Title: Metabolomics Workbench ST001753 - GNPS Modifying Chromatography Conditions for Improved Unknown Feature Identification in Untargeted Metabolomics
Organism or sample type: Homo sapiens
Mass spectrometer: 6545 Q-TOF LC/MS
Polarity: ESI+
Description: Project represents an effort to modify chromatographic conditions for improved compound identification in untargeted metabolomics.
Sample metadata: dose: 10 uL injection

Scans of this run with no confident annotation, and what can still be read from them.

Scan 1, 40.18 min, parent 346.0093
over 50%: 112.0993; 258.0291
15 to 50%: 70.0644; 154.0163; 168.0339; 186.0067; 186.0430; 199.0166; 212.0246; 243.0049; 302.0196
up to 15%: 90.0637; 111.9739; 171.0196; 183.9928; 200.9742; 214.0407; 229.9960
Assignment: Mass differences fit CO2 to 302.0196. Small ions: 70.0644 C4H8N+. Often a marker: 70.0644 (proline immonium); isomers are possible. No formula scored well. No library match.

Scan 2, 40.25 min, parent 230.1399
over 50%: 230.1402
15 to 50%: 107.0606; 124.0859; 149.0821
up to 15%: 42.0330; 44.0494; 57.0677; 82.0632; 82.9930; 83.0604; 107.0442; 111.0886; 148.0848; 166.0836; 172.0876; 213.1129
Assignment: Best ion formula, uncertain: C12H16N5+. Confidence 0.83.
Peak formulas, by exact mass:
  42.0330 C2H4N+
  44.0494 C2H6N+
  83.0604 C4H7N2+
  107.0606 C6H7N2+
  124.0859 C6H10N3+
  149.0821 C7H9N4+ (C5H7N lost)
  172.0876 C10H10N3+ (C2H6N2 lost)
  213.1129 C12H13N4+ (NH3 lost)
  230.1402 precursor

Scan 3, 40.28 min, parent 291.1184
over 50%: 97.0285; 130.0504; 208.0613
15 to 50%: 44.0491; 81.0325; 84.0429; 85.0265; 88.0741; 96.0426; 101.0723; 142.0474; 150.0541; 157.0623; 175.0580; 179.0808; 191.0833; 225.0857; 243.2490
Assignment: Best ion formula, uncertain: C11H19N2O7+. Confidence 0.56.
Peak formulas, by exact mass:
  44.0491 C2H6N+
  81.0325 C5H5O+
  97.0285 C5H5O2+
  130.0504 C5H8NO3+
  150.0541 C8H8NO2+
  179.0808 C9H11N2O2+
  225.0857 C10H13N2O4+ (CH6O3 lost)

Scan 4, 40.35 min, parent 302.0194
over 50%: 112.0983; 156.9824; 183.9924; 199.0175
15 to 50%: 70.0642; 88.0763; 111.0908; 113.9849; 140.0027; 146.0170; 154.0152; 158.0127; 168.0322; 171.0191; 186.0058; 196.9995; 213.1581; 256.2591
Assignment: No formula scored well. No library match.

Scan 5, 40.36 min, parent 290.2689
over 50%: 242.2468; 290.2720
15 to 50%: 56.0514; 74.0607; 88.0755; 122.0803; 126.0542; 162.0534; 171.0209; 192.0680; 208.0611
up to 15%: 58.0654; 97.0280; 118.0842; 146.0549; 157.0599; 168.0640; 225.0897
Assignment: Small ions: 122.0803 C4H12NO3+, 88.0755 C4H10NO+, 74.0607 C3H8NO+, 58.0654 C3H8N+. No formula scored well. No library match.

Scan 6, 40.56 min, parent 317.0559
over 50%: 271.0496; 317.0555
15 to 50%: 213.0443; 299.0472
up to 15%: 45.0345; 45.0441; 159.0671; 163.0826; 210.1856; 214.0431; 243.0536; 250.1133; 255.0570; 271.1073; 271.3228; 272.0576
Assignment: Mass differences fit CH2O2 to 271.0496. Formula candidates: C10H13N4O6S+ (score 0.09, explains 59%). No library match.

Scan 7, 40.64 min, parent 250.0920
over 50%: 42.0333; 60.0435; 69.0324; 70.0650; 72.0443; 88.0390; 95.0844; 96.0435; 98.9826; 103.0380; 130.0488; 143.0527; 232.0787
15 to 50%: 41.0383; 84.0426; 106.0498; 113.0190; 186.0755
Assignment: Best ion formula, uncertain: C9H16NO7+. Confidence 0.85.
Peak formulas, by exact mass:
  41.0383 C3H5+
  42.0333 C2H4N+
  60.0435 C2H6NO+
  70.0650 C4H8N+
  72.0443 C3H6NO+
  88.0390 C3H6NO2+
  96.0435 C5H6NO+
  103.0380 C4H7O3+
  106.0498 C3H8NO3+
  130.0488 C5H8NO3+
  186.0755 C8H12NO4+ (CH2O2 + H2O lost)
Ranked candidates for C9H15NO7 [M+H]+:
  CC(=O)C(=O)OC(C(N)C=O)C(O)C(O)CO (0.21)
  not listed (0.79)

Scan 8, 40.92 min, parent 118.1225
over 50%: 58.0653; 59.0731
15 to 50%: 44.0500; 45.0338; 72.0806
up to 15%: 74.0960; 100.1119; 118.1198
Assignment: [M+H]+ of C6H15NO, probably N,N-Diethylethanolamine, CCN(CC)CCO. Likely class: Organonitrogen compounds. Confidence 0.80.
Peak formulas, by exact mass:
  44.0500 C2H6N+ (C4H10O lost)
  45.0338 C2H5O+ (C4H11N lost)
  58.0653 C3H8N+ (C3H8O lost)
  72.0806 C4H10N+ (C2H6O lost)
  100.1119 C6H14N+ (H2O lost)
Ranked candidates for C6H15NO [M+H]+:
  N,N-Diethylethanolamine, CCN(CC)CCO (0.80)
  not listed (0.20)

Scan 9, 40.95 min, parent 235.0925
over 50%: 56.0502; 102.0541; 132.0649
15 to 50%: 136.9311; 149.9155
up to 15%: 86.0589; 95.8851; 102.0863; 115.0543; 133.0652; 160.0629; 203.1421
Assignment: Best ion formula, uncertain: C8H15N2O6+. This spectrum alone may not be enough to confirm it. Confidence 0.78.
Peak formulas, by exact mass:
  56.0502 C3H6N+
  86.0589 C4H8NO+
  102.0541 C4H8NO2+
  132.0649 C5H10NO3+
Ranked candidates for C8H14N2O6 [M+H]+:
  Ethylenediaminetriacetic acid, O=C(O)CNCCN(CC(=O)O)CC(=O)O (0.50)
  not listed (0.50)

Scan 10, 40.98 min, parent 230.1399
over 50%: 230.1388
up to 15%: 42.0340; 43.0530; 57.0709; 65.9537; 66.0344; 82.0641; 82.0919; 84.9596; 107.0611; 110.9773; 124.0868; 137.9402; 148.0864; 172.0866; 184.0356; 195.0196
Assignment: Best ion formula, uncertain: C12H16N5+. Confidence 0.70.
Peak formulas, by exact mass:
  42.0340 C2H4N+
  66.0344 C4H4N+
  82.0641 C5H8N+
  107.0611 C6H7N2+
  124.0868 C6H10N3+
  148.0864 C8H10N3+ (C4H6N2 lost)
  172.0866 C10H10N3+ (C2H6N2 lost)
  230.1388 precursor

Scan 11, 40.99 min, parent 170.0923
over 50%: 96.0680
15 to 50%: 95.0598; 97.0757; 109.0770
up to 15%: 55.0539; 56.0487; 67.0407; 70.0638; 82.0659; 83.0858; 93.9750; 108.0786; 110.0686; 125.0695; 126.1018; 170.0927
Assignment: [M+H]+ of C7H11N3O2, probably 3-methylhistidine, Cn1cncc1CC(N)C(=O)O. Likely class: Carboxylic acids and derivatives. Confidence 0.71.
Peak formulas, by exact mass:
  55.0539 C4H7+
  56.0487 C3H6N+
  82.0659 C5H8N+ (C2H4N2O2 lost)
  83.0858 C6H11+ (CHN3O2 lost)
  95.0598 C5H7N2+ (piece *Cc1cncn1C)
  97.0757 C5H9N2+ (piece *Cc1cncn1C)
  126.1018 C6H12N3+ (CO2 lost)
  170.0927 precursor
Ranked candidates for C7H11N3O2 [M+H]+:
  3-methylhistidine, Cn1cncc1CC(N)C(=O)O (0.71)
  1-Methyl-L-histidine, Cn1cnc(CC(N)C(=O)O)c1 (0.05)
  not listed (0.24)

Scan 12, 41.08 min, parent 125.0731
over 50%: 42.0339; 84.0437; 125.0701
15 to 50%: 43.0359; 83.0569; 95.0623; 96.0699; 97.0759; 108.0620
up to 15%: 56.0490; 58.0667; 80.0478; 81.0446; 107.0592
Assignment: Mass differences fit CH2O to 95.0623. No formula scored well. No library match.

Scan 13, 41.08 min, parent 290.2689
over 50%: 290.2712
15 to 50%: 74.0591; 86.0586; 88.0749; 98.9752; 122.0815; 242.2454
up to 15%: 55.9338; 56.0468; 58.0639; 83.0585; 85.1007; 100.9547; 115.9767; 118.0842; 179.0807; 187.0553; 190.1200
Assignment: Small ions: 122.0815 C4H12NO3+, 88.0749 C4H10NO+, 85.1007 C6H13+. No formula scored well. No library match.

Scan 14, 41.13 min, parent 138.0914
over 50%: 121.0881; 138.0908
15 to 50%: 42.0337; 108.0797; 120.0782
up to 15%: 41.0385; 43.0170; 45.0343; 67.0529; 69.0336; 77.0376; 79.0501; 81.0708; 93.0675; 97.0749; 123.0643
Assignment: Best ion formula, uncertain: C8H12NO+. This spectrum alone may not be enough to confirm it. Confidence 0.84.
Peak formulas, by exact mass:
  41.0385 C3H5+ (C5H7NO lost)
  42.0337 C2H4N+ (C6H8O lost)
  43.0170 C2H3O+ (C6H9N lost)
  45.0343 C2H5O+ (C6H7N lost)
  69.0336 C4H5O+ (C4H7N lost)
  77.0376 C6H5+ (C2H7NO lost)
  108.0797 C7H10N+ (CH2O lost)
  121.0881 C8H11N+•
  138.0908 precursor
Ranked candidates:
  1-hydroxy-3,4,5-trimethylpyridin-1-ium, Cc1c[n+](O)cc(C)c1C as [M]+ (0.09)
  2,4,6-Trimethylpyridine 1-oxide, Cc1cc(C)[n+]([O-])c(C)c1 as [M+H]+ (0.07)
  1-hydroxy-2,4,5-trimethylpyridin-1-ium, Cc1cc(C)[n+](O)cc1C as [M]+ (0.05)
  1-hydroxy-2,3,6-trimethylpyridin-1-ium, Cc1ccc(C)[n+](O)c1C as [M]+ (0.05)
  not listed (0.74)

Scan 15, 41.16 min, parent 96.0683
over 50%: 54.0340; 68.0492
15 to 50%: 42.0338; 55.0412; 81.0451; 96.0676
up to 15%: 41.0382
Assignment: Small ions: 81.0451 C4H5N2+, 68.0492 C4H6N+, 54.0340 C3H4N+, 42.0338 C2H4N+, 41.0382 C3H5+. No formula scored well. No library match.

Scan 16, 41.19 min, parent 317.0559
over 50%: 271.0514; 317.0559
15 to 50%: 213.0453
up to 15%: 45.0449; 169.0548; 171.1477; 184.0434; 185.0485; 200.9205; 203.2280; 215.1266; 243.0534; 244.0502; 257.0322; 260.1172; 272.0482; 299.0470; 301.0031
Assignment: Formula candidates: C15H10FN2O5+ (score 0.68, explains 61%); C13H14N2NaO4S+ (score 0.10, explains 62%). If right, neutral C15H9FN2O5, [M+H]+. Under C15H10FN2O5+: fragment formulas: 299.0470 C15H8FN2O4+, 271.0514 C14H8FN2O3+, 213.0453 C12H6FN2O+. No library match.

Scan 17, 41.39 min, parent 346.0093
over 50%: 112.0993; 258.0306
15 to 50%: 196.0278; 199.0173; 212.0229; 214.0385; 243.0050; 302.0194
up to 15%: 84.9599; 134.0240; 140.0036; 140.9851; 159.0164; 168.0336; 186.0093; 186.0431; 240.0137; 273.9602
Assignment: Mass differences fit CO2 to 302.0194. No formula scored well. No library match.

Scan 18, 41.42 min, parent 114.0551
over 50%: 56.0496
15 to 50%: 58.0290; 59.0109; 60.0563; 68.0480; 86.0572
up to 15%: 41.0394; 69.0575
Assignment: Ion C5H8NO2+, likely [M+H]+ of C5H7NO2; structure open. Confidence 0.84.
Peak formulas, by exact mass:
  41.0394 C3H5+ (C2H3NO2 lost)
  56.0496 C3H6N+ (C2H2O2 lost)
  58.0290 C2H4NO+ (C3H4O lost)
Ranked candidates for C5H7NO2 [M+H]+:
  N-Methylsuccinimide, CN1C(=O)CCC1=O (0.17)
  2-ethylidene-1,3-oxazolidin-4-one, CC=C1NC(=O)CO1 (0.03)
  not listed (0.80)

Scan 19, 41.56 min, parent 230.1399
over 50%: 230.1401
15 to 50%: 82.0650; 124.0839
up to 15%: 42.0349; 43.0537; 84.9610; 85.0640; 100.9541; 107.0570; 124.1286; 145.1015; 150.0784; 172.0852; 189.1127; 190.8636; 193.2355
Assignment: Composition C12H16N5+; not identified further. A better scan would help confirm this.

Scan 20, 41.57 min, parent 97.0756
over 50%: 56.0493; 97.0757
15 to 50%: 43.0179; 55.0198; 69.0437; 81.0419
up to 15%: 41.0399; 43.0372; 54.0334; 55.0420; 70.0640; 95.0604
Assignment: Composition C5H9N2+; not identified further. A better scan would help confirm this.

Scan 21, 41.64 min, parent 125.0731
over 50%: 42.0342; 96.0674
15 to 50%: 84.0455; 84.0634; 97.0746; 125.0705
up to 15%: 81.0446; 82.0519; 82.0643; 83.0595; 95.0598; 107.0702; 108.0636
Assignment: Ion C6H9N2O+, likely [M+H]+ of C6H8N2O; structure open. Confidence 0.72.
Peak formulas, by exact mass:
  42.0342 C2H4N+ (C4H5NO lost)
  81.0446 C4H5N2+ (C2H4O lost)
  82.0643 C5H8N+ (HNCO lost)
  95.0598 C5H7N2+ (CH2O lost)
  125.0705 precursor

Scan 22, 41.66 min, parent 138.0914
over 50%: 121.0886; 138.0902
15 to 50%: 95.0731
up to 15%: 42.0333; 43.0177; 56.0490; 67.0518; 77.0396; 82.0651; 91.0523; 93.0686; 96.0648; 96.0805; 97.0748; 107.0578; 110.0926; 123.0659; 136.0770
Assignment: Composition C8H12NO+; not identified further. A better scan would help confirm this. Confidence 0.98.
Peak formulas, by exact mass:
  42.0333 C2H4N+ (C6H8O lost)
  43.0177 C2H3O+ (C6H9N lost)
  56.0490 C3H6N+ (C5H6O lost)
  82.0651 C5H8N+ (C3H4O lost)
  96.0805 C6H10N+ (C2H2O lost)
  121.0886 C8H11N+•
  138.0902 precursor
Ranked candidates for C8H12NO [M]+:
  1-hydroxy-2,3,6-trimethylpyridin-1-ium, Cc1ccc(C)[n+](O)c1C (0.07)
  1-hydroxy-3,4,5-trimethylpyridin-1-ium, Cc1c[n+](O)cc(C)c1C (0.06)
  1-hydroxy-2,4,5-trimethylpyridin-1-ium, Cc1cc(C)[n+](O)cc1C (0.06)
  1-hydroxy-2,4,6-trimethylpyridin-1-ium, Cc1cc(C)[n+](O)c(C)c1 (0.05)
  1-hydroxy-2,3,4-trimethylpyridin-1-ium, Cc1cc[n+](O)c(C)c1C (0.05)
  not listed (0.71)

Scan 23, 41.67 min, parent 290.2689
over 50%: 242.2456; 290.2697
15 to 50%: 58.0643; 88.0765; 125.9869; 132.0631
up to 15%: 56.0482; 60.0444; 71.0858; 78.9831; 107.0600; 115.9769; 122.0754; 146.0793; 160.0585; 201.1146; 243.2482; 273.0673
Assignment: Composition C16H36NO3+; not identified further. A better scan would help confirm this.

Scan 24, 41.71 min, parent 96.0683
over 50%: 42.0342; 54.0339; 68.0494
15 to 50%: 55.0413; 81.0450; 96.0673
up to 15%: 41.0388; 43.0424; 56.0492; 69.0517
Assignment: Small ions: 81.0450 C4H5N2+, 68.0494 C4H6N+, 54.0339 C3H4N+, 42.0342 C2H4N+, 41.0388 C3H5+. No formula scored well. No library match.

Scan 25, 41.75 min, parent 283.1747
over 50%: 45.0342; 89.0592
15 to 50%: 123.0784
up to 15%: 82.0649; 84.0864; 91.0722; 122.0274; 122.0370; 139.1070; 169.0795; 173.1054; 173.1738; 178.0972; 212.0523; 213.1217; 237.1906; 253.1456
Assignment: [M+H]+ of C12H26O7, probably Hexaethylene glycol, OCCOCCOCCOCCOCCOCCO. Likely class: Organooxygen compounds. A better scan would help confirm this. Confidence 0.89.
Peak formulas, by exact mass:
  45.0342 C2H5O+
  89.0592 C4H9O2+ (piece *CCOCCO)
Ranked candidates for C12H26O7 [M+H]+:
  Hexaethylene glycol, OCCOCCOCCOCCOCCOCCO (0.89)
  not listed (0.11)
